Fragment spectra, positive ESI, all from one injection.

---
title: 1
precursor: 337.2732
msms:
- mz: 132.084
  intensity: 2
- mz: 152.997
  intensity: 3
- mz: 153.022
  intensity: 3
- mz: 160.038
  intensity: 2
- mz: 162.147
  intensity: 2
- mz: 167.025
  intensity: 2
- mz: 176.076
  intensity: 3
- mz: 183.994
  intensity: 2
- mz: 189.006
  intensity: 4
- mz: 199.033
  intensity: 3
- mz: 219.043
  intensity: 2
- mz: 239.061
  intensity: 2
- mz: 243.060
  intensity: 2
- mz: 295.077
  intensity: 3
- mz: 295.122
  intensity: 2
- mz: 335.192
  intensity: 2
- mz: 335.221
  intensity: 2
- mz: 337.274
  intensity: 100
Composition C19H38NaO3+; not identified further. This ion alone may not settle the call. Eluted at 6.9 min.

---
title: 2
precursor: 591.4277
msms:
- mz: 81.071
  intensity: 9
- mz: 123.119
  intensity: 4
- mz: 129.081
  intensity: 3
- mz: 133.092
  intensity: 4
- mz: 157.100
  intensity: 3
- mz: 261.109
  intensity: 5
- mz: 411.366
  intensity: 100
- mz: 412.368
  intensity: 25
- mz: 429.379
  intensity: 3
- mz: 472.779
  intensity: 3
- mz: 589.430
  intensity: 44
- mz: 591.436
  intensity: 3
Ion C35H59O7+, likely [M+H]+ of C35H58O7; structure open. Eluted at 6.7 min.
Peaks:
m/z 81.071 C6H9+
m/z 411.366 C29H47O+ loss of C6H12O6
Possible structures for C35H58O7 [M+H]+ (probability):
CCC(CCC(C)C1CCC2C3C(=O)C=C4CC(OC5OC(CO)C(O)C(O)C5O)CCC4(C)C3CCC12C)C(C)C, p=47%
none of these, p=53%

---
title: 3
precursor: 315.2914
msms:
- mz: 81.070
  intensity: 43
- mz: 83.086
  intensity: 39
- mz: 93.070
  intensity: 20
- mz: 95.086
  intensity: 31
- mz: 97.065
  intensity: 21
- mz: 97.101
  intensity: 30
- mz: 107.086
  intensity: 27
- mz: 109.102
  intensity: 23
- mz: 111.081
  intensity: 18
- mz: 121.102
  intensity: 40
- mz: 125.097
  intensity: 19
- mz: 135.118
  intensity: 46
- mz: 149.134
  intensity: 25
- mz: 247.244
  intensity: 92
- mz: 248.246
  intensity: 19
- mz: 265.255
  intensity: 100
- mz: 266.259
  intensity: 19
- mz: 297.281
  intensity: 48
Tentatively methyl 11-hydroxyoctadecanoate, CCCCCCCC(O)CCCCCCCCCC(=O)OC or a related isomer (C19H38O3, [M+H]+). Eluted at 7.0 min.
Peaks:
m/z 81.070 C6H9+
m/z 83.086 C6H11+
m/z 93.070 C7H9+
m/z 95.086 C7H11+
m/z 97.065 C6H9O+
m/z 97.101 C7H13+
m/z 107.086 C8H11+
m/z 109.102 C8H13+
m/z 111.081 C7H11O+
m/z 121.102 C9H13+ loss of C10H26O3
m/z 125.097 C8H13O+ loss of C11H26O2
m/z 135.118 C10H15+ loss of C9H24O3
m/z 149.134 C11H17+ loss of C8H22O3
m/z 247.244 C18H31+ loss of CH8O3
m/z 265.255 C18H33O+ loss of CH6O2
m/z 297.281 C19H37O2+ loss of H2O
Possible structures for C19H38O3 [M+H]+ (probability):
methyl 10-hydroxyoctadecanoate, CCCCCCCCC(O)CCCCCCCCC(=O)OC, p=15%
methyl 11-hydroxyoctadecanoate, CCCCCCCC(O)CCCCCCCCCC(=O)OC, p=11%
Methyl 12-hydroxyoctadecanoate, CCCCCCC(O)CCCCCCCCCCC(=O)OC, p=9%
methyl 13-hydroxyoctadecanoate, CCCCCC(O)CCCCCCCCCCCC(=O)OC, p=9%
methyl (9R)-9-hydroxyoctadecanoate, CCCCCCCCCC(O)CCCCCCCC(=O)OC, p=9%
none of these, p=47%

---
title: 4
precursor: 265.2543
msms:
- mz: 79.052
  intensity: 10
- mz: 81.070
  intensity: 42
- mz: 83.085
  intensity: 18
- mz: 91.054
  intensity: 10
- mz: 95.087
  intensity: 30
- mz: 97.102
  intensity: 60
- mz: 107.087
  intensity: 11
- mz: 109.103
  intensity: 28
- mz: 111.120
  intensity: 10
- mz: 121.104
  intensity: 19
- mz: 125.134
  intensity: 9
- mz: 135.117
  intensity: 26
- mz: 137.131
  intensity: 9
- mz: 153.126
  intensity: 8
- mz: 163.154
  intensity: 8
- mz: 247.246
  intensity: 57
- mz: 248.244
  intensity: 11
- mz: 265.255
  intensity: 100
Ion C18H33O+, likely [M+H-H2O]+ of C18H34O2; structure open. Likely class: Fatty Acyls. Eluted at 7.0 min.
Peaks:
m/z 81.070 C6H9+ loss of C12H24O
m/z 91.054 C7H7+ loss of C11H26O
m/z 95.087 C7H11+ loss of C11H22O
m/z 97.102 C7H13+ loss of C11H20O
m/z 107.087 C8H11+ loss of C10H22O
m/z 109.103 C8H13+ loss of C10H20O
m/z 125.134 C9H17+ loss of C9H16O
m/z 135.117 C10H15+ loss of C8H18O
m/z 265.255 precursor

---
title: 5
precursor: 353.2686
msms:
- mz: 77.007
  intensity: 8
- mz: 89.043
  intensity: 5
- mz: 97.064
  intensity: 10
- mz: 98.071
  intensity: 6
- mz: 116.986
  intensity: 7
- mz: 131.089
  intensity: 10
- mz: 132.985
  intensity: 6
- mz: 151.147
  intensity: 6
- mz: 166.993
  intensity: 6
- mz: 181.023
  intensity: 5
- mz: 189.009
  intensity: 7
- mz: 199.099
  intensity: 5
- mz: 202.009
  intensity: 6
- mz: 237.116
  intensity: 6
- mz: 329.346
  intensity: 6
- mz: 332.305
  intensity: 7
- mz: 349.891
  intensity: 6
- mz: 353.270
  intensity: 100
Composition C19H38NaO4+; not identified further. This ion alone may not settle the call. Eluted at 6.7 min.

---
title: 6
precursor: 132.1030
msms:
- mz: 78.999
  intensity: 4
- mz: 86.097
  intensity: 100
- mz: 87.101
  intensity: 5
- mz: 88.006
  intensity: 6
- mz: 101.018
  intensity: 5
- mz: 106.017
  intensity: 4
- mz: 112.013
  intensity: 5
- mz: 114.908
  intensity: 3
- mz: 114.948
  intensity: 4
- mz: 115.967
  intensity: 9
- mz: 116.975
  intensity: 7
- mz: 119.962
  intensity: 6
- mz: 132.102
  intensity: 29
Ion C6H14NO2+, likely [M+H]+ of C6H13NO2; structure open. A better scan would help confirm this. Eluted at 6.8 min.
Peaks:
m/z 86.097 C5H12N+ loss of CH2O2
m/z 132.102 precursor
Possible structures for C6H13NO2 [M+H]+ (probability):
Leucine, CC(C)CC(N)C(=O)O, p=47%
Isoleucine, CCC(C)C(N)C(=O)O, p=6%
none of these, p=47%

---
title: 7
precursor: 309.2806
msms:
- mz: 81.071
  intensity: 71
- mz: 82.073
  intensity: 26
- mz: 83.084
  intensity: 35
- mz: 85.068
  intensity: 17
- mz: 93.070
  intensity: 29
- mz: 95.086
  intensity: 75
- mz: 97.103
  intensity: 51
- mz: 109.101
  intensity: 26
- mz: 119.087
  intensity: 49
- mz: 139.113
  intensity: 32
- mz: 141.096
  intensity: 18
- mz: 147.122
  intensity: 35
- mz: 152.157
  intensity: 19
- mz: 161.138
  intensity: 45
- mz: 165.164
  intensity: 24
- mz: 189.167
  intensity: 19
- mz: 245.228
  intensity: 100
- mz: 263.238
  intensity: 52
Ion C20H37O2+, likely [M+H]+ of C20H36O2; structure open. Eluted at 6.9 min.
Peaks:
m/z 81.071 C6H9+
m/z 93.070 C7H9+
m/z 95.086 C7H11+
m/z 109.101 C8H13+
m/z 119.087 C9H11+ loss of C11H26O2
m/z 139.113 C9H15O+ loss of C11H22O
m/z 165.164 C12H21+ loss of C8H16O2
m/z 245.228 C18H29+ loss of C2H8O2
m/z 263.238 C18H31O+ loss of C2H6O

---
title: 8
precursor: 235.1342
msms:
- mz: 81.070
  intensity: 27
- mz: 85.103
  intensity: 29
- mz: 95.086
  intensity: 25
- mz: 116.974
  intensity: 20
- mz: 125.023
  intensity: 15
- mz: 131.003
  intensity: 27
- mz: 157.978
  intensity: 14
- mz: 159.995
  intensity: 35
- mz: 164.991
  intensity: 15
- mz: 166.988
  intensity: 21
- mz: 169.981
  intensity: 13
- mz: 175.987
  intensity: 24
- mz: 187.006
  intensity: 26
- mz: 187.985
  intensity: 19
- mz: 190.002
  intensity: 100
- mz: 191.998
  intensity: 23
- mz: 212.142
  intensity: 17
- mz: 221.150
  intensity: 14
Best ion formula, uncertain: C14H19O3+. Some main peaks are unassigned, so the spectrum may be mixed. Eluted at 6.7 min.

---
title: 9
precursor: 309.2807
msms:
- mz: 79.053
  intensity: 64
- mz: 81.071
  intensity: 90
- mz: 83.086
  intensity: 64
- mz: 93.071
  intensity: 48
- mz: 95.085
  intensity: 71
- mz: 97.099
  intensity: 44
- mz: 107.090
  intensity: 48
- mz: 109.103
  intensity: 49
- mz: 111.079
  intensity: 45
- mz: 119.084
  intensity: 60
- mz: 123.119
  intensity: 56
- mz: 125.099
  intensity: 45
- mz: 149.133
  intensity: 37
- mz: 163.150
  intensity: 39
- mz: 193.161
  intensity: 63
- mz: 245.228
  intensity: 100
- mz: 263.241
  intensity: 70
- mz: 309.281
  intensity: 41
Ion C20H37O2+, likely [M+H]+ of C20H36O2; structure open. Eluted at 6.9 min.

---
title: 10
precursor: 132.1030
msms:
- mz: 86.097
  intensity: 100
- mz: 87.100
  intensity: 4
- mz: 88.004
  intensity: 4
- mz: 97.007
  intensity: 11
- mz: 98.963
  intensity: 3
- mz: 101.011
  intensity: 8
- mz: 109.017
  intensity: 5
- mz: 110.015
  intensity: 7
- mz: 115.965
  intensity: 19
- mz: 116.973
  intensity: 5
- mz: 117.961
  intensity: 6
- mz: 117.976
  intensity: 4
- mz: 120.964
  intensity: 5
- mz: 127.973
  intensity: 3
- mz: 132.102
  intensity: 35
Tentatively Leucine, CC(C)CC(N)C(=O)O or a related isomer (C6H13NO2, [M+H]+). Likely class: Carboxylic acids and derivatives. Eluted at 6.8 min.
Peaks:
m/z 86.097 C5H12N+ loss of CH2O2
m/z 132.102 precursor
Possible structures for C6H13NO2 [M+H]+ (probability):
Leucine, CC(C)CC(N)C(=O)O, p=51%
Isoleucine, CCC(C)C(N)C(=O)O, p=7%
none of these, p=42%

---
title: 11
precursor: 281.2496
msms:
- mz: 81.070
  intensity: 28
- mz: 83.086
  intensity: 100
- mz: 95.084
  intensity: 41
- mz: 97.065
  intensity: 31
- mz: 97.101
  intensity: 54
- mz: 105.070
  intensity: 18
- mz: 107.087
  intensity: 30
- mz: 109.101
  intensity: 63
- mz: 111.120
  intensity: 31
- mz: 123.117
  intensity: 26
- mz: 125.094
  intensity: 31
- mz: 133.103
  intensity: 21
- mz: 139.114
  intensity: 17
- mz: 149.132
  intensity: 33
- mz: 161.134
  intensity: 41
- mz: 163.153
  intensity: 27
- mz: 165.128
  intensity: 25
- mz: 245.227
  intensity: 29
Composition C18H33O2+; not identified further. Likely class: Fatty Acyls. Eluted at 6.9 min.
Peaks:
m/z 81.070 C6H9+
m/z 83.086 C6H11+ loss of C12H22O2
m/z 97.065 C6H9O+ loss of C12H24O
m/z 97.101 C7H13+ loss of C11H20O2
m/z 105.070 C8H9+ loss of C10H24O2
m/z 107.087 C8H11+ loss of C10H22O2
m/z 109.101 C8H13+ loss of C10H20O2
m/z 123.117 C9H15+ loss of C9H18O2
m/z 133.103 C10H13+ loss of C8H20O2
m/z 139.114 C9H15O+ loss of C9H18O
m/z 165.128 C11H17O+ loss of C7H16O
m/z 245.227 C18H29+ loss of 2 H2O

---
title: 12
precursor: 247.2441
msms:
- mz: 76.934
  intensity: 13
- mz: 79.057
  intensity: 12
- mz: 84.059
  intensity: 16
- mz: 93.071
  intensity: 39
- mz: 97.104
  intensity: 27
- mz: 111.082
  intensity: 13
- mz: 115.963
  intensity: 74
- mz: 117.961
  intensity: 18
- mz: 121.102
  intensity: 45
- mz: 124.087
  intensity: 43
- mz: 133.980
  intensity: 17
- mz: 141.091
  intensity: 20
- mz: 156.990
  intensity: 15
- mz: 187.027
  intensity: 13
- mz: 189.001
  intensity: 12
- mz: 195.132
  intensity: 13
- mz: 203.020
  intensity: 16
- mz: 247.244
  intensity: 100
Best ion formula, uncertain: C18H31+. A better scan would help confirm this. Some main peaks are unassigned, so the spectrum may be mixed. Eluted at 7.0 min.

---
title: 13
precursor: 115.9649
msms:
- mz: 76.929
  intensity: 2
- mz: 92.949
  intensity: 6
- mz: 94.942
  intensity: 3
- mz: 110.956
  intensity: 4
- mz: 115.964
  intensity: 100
Reads as inorganic or metal-containing ion. A better scan would help confirm this. Eluted at 6.8 min.

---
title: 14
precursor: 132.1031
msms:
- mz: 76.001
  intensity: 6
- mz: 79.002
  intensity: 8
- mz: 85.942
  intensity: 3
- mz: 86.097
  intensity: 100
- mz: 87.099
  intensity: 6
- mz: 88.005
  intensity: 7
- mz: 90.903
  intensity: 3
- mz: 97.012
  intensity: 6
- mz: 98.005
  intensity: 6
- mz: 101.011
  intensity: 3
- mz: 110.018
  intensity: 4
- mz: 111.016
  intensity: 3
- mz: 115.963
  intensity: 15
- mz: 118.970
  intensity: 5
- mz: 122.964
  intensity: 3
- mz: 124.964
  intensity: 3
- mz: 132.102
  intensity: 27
Ion C6H14NO2+, likely [M+H]+ of C6H13NO2; structure open. A better scan would help confirm this. Eluted at 6.8 min.
Peaks:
m/z 86.097 C5H12N+ loss of CH2O2
m/z 132.102 precursor
Possible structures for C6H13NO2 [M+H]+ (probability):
Leucine, CC(C)CC(N)C(=O)O, p=11%
Isoleucine, CCC(C)C(N)C(=O)O, p=5%
Norleucine, CCCCC(N)C(=O)O, p=3%
none of these, p=81%

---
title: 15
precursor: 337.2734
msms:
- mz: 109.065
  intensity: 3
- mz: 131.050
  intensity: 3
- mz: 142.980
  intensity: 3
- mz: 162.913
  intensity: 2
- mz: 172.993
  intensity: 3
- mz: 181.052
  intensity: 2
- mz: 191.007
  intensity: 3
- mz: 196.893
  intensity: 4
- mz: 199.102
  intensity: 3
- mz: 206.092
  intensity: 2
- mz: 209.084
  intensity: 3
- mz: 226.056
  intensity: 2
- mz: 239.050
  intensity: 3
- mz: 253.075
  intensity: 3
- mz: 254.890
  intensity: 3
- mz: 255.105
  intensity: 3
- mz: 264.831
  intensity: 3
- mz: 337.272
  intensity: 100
Composition C19H38NaO3+; not identified further. This ion alone may not settle the call. Eluted at 7.0 min.

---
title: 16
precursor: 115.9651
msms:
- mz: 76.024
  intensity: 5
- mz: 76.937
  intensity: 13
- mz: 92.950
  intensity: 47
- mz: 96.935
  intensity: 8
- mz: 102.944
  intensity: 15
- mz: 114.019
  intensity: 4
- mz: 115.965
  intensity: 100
Reads as inorganic or metal-containing ion. Eluted at 6.8 min.

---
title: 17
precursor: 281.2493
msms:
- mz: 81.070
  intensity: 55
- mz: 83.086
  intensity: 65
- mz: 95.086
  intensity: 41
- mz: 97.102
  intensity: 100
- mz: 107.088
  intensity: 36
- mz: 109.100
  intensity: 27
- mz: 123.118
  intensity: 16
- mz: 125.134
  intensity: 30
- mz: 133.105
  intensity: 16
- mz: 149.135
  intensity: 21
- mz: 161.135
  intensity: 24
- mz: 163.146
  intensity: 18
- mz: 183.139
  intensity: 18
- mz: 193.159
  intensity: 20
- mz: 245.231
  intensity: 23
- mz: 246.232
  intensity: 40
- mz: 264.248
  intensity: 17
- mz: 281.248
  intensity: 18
Composition C18H33O2+; not identified further. Eluted at 6.9 min.
Peaks:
m/z 81.070 C6H9+
m/z 83.086 C6H11+ loss of C12H22O2
m/z 95.086 C7H11+ loss of C11H22O2
m/z 97.102 C7H13+ loss of C11H20O2
m/z 123.118 C9H15+ loss of C9H18O2
m/z 125.134 C9H17+ loss of C9H16O2
m/z 183.139 C11H19O2+ loss of C7H14
m/z 193.159 C13H21O+ loss of C5H12O
m/z 281.248 precursor

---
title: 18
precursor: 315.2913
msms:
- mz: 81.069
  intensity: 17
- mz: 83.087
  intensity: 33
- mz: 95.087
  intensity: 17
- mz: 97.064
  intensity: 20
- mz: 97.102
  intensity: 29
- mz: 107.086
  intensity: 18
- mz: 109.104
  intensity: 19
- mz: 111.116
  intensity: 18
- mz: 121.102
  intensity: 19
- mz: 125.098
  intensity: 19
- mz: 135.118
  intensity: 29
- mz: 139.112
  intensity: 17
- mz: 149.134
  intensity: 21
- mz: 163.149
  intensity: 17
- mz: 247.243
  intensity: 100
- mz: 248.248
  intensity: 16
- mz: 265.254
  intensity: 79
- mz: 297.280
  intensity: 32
Tentatively methyl 11-hydroxyoctadecanoate, CCCCCCCC(O)CCCCCCCCCC(=O)OC or a related isomer (C19H38O3, [M+H]+). Likely class: Fatty Acyls. Eluted at 6.9 min.
Peaks:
m/z 81.069 C6H9+
m/z 83.087 C6H11+
m/z 95.087 C7H11+
m/z 97.064 C6H9O+
m/z 97.102 C7H13+
m/z 107.086 C8H11+
m/z 121.102 C9H13+ loss of C10H26O3
m/z 125.098 C8H13O+ loss of C11H26O2
m/z 135.118 C10H15+ loss of C9H24O3
m/z 139.112 C9H15O+ loss of C10H24O2
m/z 149.134 C11H17+ loss of C8H22O3
m/z 163.149 C12H19+ loss of C7H20O3
m/z 247.243 C18H31+ loss of CH8O3
m/z 265.254 C18H33O+ loss of CH6O2
m/z 297.280 C19H37O2+ loss of H2O
Possible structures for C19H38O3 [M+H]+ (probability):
methyl 10-hydroxyoctadecanoate, CCCCCCCCC(O)CCCCCCCCC(=O)OC, p=15%
methyl 11-hydroxyoctadecanoate, CCCCCCCC(O)CCCCCCCCCC(=O)OC, p=11%
Methyl 12-hydroxyoctadecanoate, CCCCCCC(O)CCCCCCCCCCC(=O)OC, p=9%
methyl 13-hydroxyoctadecanoate, CCCCCC(O)CCCCCCCCCCCC(=O)OC, p=9%
methyl (9R)-9-hydroxyoctadecanoate, CCCCCCCCCC(O)CCCCCCCC(=O)OC, p=9%
none of these, p=47%

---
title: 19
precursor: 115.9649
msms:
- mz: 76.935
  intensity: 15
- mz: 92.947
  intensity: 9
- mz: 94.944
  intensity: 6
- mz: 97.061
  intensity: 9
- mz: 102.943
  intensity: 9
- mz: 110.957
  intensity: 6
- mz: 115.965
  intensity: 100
Reads as inorganic or metal-containing ion. Eluted at 6.7 min.

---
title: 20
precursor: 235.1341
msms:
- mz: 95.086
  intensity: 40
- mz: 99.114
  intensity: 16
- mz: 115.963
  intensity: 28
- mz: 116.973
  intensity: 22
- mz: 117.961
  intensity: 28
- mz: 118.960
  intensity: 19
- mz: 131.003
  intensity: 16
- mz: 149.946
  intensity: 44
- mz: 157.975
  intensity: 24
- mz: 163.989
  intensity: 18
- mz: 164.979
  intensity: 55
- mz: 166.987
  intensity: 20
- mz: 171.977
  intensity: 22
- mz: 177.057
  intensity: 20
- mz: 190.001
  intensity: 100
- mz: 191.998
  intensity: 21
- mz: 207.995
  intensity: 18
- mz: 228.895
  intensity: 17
Best ion formula, uncertain: C14H19O3+. Some main peaks are unassigned, so the spectrum may be mixed. Eluted at 6.7 min.

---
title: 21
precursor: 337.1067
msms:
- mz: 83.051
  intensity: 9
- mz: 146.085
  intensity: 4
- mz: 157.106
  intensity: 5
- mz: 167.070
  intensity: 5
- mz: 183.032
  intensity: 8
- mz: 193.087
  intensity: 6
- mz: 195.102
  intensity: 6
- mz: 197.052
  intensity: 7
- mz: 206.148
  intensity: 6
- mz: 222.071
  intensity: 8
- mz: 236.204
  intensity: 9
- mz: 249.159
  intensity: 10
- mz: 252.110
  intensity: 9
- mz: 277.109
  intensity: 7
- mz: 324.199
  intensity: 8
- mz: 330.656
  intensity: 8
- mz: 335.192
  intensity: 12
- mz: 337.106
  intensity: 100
Best ion formula, uncertain: C18H18NaO5+. A better scan would help confirm this. Eluted at 6.7 min.

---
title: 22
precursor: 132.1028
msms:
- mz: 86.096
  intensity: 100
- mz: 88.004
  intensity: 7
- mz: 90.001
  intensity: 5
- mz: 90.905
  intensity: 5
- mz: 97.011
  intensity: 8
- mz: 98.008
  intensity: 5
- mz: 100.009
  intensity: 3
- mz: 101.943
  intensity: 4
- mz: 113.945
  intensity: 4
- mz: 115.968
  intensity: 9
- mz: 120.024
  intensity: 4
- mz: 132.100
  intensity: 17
Tentatively Leucine, CC(C)CC(N)C(=O)O or a related isomer (C6H13NO2, [M+H]+). Likely class: Carboxylic acids and derivatives. Eluted at 6.9 min.
Peaks:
m/z 86.096 C5H12N+ loss of CH2O2
Possible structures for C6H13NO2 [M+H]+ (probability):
Leucine, CC(C)CC(N)C(=O)O, p=51%
Isoleucine, CCC(C)C(N)C(=O)O, p=7%
none of these, p=42%

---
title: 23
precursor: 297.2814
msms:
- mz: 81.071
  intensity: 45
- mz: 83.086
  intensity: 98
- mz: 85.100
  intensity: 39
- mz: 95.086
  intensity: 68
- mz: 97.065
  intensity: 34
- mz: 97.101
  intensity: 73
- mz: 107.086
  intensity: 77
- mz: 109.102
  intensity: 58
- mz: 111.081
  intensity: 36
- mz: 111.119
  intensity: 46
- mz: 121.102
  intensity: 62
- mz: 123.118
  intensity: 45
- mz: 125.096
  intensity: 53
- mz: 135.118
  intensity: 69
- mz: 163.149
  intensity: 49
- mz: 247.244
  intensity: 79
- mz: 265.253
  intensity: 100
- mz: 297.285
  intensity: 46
Likely the lipid FA 18:1 methyl ester (C19H36O2, [M+H]+). Eluted at 6.9 min.
Peaks:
m/z 81.071 C6H9+
m/z 83.086 C6H11+
m/z 95.086 C7H11+
m/z 97.065 C6H9O+
m/z 97.101 C7H13+
m/z 107.086 C8H11+ loss of C11H26O2
m/z 109.102 C8H13+ loss of C11H24O2
m/z 111.081 C7H11O+ loss of C12H26O
m/z 111.119 C8H15+ loss of C11H22O2
m/z 121.102 C9H13+ loss of C10H24O2
m/z 123.118 C9H15+ loss of C10H22O2
m/z 125.096 C8H13O+ loss of C11H24O
m/z 135.118 C10H15+ loss of C9H22O2
m/z 163.149 C12H19+ loss of C7H18O2
m/z 247.244 C18H31+ loss of CH6O2
m/z 265.253 C18H33O+ loss of CH4O

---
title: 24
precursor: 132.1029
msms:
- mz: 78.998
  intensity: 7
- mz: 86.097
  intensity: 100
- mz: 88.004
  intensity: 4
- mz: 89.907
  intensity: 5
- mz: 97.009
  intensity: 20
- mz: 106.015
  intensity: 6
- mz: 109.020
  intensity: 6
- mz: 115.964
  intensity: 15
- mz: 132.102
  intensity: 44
Tentatively Leucine, CC(C)CC(N)C(=O)O or a related isomer (C6H13NO2, [M+H]+). Likely class: Carboxylic acids and derivatives. Eluted at 6.9 min.
Peaks:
m/z 86.097 C5H12N+ loss of CH2O2
m/z 132.102 precursor
Possible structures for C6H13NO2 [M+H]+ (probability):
Leucine, CC(C)CC(N)C(=O)O, p=52%
Isoleucine, CCC(C)C(N)C(=O)O, p=7%
none of these, p=41%

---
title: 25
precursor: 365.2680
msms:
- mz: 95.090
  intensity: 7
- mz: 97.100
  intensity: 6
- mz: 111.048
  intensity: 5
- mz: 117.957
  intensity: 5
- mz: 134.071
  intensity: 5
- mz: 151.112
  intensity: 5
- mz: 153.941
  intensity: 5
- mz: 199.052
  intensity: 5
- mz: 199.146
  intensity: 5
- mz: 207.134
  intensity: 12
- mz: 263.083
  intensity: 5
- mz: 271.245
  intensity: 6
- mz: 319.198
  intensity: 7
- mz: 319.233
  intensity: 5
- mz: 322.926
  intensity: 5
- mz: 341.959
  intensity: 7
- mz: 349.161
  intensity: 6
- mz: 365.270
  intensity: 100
Best ion formula, uncertain: C20H38NaO4+. This ion alone may not settle the call. Eluted at 6.9 min.

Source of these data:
Organism: Homo sapiens
Instrument: maXis
Preparation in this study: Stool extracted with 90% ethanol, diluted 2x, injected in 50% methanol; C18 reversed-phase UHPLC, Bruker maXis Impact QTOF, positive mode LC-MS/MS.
Sample metadata: cesarean delivery: Yes; treatment: antibiotic use: <6 months; clinical group: rotavirus vaccine responder; material: stool; extract: 90% ethanol
Study: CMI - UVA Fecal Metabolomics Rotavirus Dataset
Tags: CMI, GNPS, Fecal, Metabolomics
Repository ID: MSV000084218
